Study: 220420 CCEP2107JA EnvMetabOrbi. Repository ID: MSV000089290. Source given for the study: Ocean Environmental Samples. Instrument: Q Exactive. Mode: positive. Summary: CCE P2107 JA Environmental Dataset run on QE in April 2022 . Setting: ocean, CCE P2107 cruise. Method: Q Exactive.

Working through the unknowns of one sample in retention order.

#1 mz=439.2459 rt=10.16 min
peak_list = {81.0701: (22, "C6H9+"), 83.0493: (9, "C5H7O+"), 93.0700: (14, "C7H9+"), 95.0492: (47, "C6H7O+"), 95.0856: (18, "C7H11+"), 107.0857: (11, "C8H11+"), 109.0650: (16, "C7H9O+"), 109.1013: (100, "C8H13+"), 123.1169: (12, "C9H15+"), 135.1169: (10, "C10H15+"), 137.0598: (24, "C8H9O2+"), 141.0911: (15, "C8H13O2+"), 151.1120: (9, "C10H15O+"), 155.0105: (30, "C3H8O5P+"), 159.1169: (13, "C12H15+"), 169.0862: (35, "C9H13O3+"), 193.1588: (16, "C13H21O+"), 285.2427: (67, "C17H33O3+")}
Annotation: Likely the lipid LPG 14:0 (C20H41O9P, [M+H-H2O]+). Confidence 0.79.

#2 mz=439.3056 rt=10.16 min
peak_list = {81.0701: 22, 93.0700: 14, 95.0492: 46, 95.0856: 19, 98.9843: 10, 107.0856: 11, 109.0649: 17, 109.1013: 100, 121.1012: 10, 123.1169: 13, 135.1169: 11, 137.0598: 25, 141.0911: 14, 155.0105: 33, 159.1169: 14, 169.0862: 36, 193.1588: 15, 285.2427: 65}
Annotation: Ranked ion formulas (unconfirmed): C25H43O6+ (90% of fragment height). Assuming C25H43O6+: peaks explained: 285.2427 C17H33O3+, 193.1588 C13H21O+, 169.0862 C9H13O3+, 159.1169 C12H15+, 141.0911 C8H13O2+, 137.0598 C8H9O2+, 135.1169 C10H15+, 123.1169 C9H15+, 109.1013 C8H13+, 109.0649 C7H9O+, 107.0856 C8H11+, 95.0856 C7H11+, 95.0492 C6H7O+, 93.0700 C7H9+, 81.0701 C6H9+. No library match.

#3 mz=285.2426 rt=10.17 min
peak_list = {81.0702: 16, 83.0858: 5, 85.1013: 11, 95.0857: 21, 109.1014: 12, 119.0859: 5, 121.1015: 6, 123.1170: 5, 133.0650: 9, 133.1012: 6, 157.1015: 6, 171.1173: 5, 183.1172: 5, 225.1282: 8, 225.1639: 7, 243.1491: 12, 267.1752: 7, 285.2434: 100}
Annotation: Tentative composition C17H33O3+.
